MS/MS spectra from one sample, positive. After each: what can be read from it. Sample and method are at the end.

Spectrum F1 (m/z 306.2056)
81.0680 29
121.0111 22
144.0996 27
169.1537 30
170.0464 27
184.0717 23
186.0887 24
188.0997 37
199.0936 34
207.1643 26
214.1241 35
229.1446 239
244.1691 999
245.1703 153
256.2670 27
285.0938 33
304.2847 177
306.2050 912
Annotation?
C18H28NO3+; most likely C18H27NO3 as [M+H]+. No structure assigned. This scan alone may not settle the call. RT = 5.7 min.
Annotated peaks: 229.1446 = C15H19NO+•; 244.1691 = C16H22NO+; 306.2050 = precursor
Possible structures for C18H27NO3 [M+H]+ (probability): Droxypropine, CCC(=O)C1(c2ccccc2)CCN(CCOCCO)CC1, p=0.38; none of these, p=0.62

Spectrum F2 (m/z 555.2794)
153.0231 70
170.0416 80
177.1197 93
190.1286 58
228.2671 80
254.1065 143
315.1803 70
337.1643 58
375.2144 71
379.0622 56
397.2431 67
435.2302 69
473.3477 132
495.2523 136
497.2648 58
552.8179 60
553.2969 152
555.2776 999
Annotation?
Precursor loses C6H12O6 to 375.2144. RT = 5.9 min

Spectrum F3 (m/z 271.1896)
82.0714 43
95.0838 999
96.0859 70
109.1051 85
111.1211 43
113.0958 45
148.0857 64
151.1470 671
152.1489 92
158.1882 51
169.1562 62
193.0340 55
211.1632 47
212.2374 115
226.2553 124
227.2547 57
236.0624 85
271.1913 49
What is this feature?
Ion formula probably C15H27O4+. Some main peaks are unassigned, so the spectrum may be mixed. RT = 5.9 min

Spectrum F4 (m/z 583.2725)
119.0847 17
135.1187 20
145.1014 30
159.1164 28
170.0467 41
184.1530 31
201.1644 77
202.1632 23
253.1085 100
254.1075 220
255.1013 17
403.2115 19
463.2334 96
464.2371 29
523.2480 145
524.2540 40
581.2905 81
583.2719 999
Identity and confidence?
Ion formula probably C27H44NaO12+. This scan alone may not settle the call. RT = 5.7 min

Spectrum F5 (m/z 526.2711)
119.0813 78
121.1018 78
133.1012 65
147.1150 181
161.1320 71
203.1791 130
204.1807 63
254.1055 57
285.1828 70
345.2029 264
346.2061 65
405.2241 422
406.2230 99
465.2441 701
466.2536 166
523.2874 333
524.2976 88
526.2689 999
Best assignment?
Fragments with one fitting formula: 161.1320 C12H17+, 133.1012 C10H13+. RT = 5.9 min

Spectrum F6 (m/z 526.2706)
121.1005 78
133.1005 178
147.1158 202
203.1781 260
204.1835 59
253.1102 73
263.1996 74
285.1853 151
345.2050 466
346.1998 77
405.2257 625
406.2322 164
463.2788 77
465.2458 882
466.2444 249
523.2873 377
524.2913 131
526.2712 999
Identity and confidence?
Fragments with one fitting formula: 147.1158 C11H15+, 133.1005 C10H13+, 121.1005 C9H13+. RT = 5.9 min

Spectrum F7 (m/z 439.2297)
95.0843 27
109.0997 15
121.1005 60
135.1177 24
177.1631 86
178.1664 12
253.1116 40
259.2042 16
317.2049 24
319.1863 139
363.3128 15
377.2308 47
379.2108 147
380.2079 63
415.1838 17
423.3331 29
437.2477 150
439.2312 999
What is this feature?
Fragments with one fitting formula: 121.1005 C9H13+, 109.0997 C8H13+, 95.0843 C7H11+. RT = 5.8 min

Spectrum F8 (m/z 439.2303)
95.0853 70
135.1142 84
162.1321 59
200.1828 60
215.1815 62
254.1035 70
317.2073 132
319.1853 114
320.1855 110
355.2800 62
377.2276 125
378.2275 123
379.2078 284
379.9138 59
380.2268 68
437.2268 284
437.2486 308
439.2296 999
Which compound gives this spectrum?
Ion formula probably C21H36NaO8+. This scan alone may not settle the call. RT = 5.7 min

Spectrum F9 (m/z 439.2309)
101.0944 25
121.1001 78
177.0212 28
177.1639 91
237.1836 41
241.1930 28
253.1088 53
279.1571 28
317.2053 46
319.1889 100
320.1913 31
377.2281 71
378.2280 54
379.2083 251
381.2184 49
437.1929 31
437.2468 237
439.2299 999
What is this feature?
Ion formula probably C21H36NaO8+. This scan alone may not settle the call. RT = 5.8 min.
Annotated peaks: 121.1001 = C9H13+; 237.1836 = C15H25O2+; 241.1930 = C18H25+; 279.1571 = C16H23O4+; 317.2053 = C18H30NaO3+; 319.1889 = C19H27O4+; 377.2281 = C20H34NaO5+; 439.2299 = precursor

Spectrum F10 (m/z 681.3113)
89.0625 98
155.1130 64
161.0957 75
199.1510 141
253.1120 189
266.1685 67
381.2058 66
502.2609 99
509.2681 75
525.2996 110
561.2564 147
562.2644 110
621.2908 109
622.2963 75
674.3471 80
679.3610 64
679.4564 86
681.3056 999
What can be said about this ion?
Ion formula probably C32H50NaO14+. This scan alone may not settle the call. RT = 5.8 min

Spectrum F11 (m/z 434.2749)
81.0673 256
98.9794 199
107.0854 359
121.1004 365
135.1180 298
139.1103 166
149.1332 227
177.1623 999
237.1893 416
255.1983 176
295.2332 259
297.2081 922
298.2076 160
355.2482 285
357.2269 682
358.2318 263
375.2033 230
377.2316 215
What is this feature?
Ion formula probably C21H40NO8+. RT = 5.8 min.
Annotated peaks: 107.0854 = C8H11+; 121.1004 = C9H13+; 139.1103 = C9H15O+; 177.1623 = C13H21+; 297.2081 = C20H27NO+•; 357.2269 = C19H33O6+

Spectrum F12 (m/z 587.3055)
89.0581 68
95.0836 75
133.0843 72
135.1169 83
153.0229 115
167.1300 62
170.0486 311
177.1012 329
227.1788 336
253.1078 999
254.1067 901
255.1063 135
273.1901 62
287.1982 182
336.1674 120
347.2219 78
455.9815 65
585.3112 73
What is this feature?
Ion formula probably C29H47O12+. This scan alone may not settle the call. RT = 5.8 min

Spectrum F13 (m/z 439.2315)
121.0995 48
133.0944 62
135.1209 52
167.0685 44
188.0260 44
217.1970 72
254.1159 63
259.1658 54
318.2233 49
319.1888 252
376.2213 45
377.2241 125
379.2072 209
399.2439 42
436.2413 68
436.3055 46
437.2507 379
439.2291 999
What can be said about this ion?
Ion formula probably C21H36NaO8+. This scan alone may not settle the call. RT = 5.8 min

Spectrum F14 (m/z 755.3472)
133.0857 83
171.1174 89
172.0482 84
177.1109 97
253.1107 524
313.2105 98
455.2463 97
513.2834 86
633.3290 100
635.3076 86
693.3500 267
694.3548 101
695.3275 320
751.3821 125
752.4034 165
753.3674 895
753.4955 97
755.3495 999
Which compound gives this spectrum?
Fragments with one fitting formula: 133.0857 C6H13O3+. RT = 5.8 min

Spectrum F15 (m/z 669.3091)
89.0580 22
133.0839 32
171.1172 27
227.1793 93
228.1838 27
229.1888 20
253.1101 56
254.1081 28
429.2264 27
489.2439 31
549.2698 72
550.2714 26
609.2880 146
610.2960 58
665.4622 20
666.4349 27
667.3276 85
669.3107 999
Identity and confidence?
Precursor loses C2H4O2 to 609.2880, C6H12O6 to 489.2439. RT = 5.8 min

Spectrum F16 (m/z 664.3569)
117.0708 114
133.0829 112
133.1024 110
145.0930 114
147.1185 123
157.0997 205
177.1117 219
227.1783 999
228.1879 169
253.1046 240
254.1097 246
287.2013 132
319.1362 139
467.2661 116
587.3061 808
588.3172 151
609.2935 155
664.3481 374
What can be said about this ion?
Ion formula probably C31H54NO14+. This ion alone may not settle the call. RT = 5.9 min.
Annotated peaks: 157.0997 = C12H13+; 177.1117 = C8H17O4+; 227.1783 = C17H23+; 253.1046 = C13H17O5+; 319.1362 = C14H23O8+; 467.2661 = C28H37NO5+•; 587.3061 = C29H47O12+; 588.3172 = C25H50NO14+; 609.2935 = C27H47NO14+•; 664.3481 = precursor

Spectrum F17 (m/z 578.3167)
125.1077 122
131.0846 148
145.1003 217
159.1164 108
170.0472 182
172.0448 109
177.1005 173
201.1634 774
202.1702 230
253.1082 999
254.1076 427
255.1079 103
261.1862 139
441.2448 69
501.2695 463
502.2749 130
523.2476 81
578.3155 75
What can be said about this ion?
Ion formula probably C27H48NO12+. This scan alone may not settle the call. RT = 5.7 min.
Annotated peaks: 131.0846 = C10H11+; 145.1003 = C11H13+; 159.1164 = C12H15+; 172.0448 = C3H10NO7+; 201.1634 = C15H21+; 202.1702 = C15H22+•; 253.1082 = C16H15NO2+•; 254.1076 = C20H14+•; 255.1079 = C12H17NO5+•; 441.2448 = C23H37O8+; 578.3155 = precursor

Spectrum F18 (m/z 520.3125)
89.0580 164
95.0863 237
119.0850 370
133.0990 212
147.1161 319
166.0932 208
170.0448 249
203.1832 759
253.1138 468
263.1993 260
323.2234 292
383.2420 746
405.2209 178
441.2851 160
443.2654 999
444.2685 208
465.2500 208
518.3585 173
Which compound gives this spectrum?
Ion formula probably C25H46NO10+. This scan alone may not settle the call. RT = 5.9 min

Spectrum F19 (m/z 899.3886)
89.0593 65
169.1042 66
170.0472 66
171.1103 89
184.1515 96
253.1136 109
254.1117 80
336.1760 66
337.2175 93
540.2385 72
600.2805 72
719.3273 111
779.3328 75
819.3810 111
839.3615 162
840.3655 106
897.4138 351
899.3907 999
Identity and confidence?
Precursor loses C2H4O2 to 839.3615. Fragments with one fitting formula: 89.0593 C4H9O2+. Possible markers: 89.0593 (polyethylene glycol unit). RT = 5.8 min

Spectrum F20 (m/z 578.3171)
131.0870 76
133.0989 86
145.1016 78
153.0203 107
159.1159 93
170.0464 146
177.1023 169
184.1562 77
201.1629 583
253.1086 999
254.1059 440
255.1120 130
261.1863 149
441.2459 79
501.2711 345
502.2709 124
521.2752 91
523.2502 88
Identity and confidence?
Ion formula probably C27H48NO12+. This scan alone may not settle the call. RT = 5.7 min.
Annotated peaks: 159.1159 = C12H15+; 201.1629 = C15H21+; 253.1086 = C16H15NO2+•; 441.2459 = C23H37O8+

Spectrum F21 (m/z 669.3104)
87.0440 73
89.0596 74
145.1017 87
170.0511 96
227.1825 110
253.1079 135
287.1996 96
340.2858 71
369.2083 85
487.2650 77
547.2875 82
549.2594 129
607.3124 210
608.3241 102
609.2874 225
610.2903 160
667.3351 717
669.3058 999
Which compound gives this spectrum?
Ion formula probably C31H50NaO14+. This scan alone may not settle the call. RT = 5.7 min

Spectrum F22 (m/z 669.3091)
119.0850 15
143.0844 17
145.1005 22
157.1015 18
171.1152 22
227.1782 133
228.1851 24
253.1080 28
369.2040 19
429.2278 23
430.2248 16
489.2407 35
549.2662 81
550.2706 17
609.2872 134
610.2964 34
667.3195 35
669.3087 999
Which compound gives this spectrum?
Ion formula probably C31H50NaO14+. RT = 5.8 min.
Annotated peaks: 119.0850 = C9H11+; 143.0844 = C11H11+; 145.1005 = C11H13+; 171.1152 = C13H15+; 227.1782 = C17H23+; 228.1851 = C17H24+•; 429.2278 = C18H37O11+; 489.2407 = C25H38NaO8+; 610.2964 = C31H46O12+•; 669.3087 = precursor

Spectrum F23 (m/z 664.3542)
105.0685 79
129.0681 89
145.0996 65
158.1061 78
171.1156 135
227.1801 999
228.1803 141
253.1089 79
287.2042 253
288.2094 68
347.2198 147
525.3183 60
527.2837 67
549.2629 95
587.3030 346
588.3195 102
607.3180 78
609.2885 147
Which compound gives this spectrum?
Ion formula probably C31H54NO14+. This ion alone may not settle the call. RT = 5.8 min

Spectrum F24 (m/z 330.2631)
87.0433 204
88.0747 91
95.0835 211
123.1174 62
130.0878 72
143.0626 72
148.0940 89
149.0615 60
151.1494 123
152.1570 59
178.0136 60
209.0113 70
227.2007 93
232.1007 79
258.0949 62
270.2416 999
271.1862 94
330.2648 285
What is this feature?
C18H36NO4+; most likely C18H35NO4 as [M+H]+. No structure assigned. RT = 5.9 min.
Annotated peaks: 87.0433 = C4H7O2+; 88.0747 = C4H10NO+; 270.2416 = C16H32NO2+; 330.2648 = precursor
Possible structures for C18H35NO4 [M+H]+ (probability): 3-[2-carboxyethyl(dodecyl)amino]propanoic acid, CCCCCCCCCCCCN(CCC(=O)O)CCC(=O)O, p=0.14; 2-[dodecanoyl(2-hydroxyethyl)amino]ethyl acetate, CCCCCCCCCCCC(=O)N(CCO)CCOC(C)=O, p=0.04; none of these, p=0.82

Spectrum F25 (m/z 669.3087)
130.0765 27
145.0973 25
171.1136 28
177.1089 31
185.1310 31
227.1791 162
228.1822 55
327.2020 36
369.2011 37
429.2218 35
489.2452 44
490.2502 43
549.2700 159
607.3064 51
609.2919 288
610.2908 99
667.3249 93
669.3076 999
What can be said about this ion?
Ion formula probably C31H50NaO14+. RT = 5.9 min

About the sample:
Source: Homo sapiens
Acquired on: maXis impact HD
Study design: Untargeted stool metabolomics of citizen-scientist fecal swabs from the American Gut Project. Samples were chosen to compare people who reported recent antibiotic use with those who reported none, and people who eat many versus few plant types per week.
Material: stool (fecal swab)
Method: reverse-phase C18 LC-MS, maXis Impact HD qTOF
Extract: 90% ethanol-water
Project: American Gut Phase 1 - Metabolomics
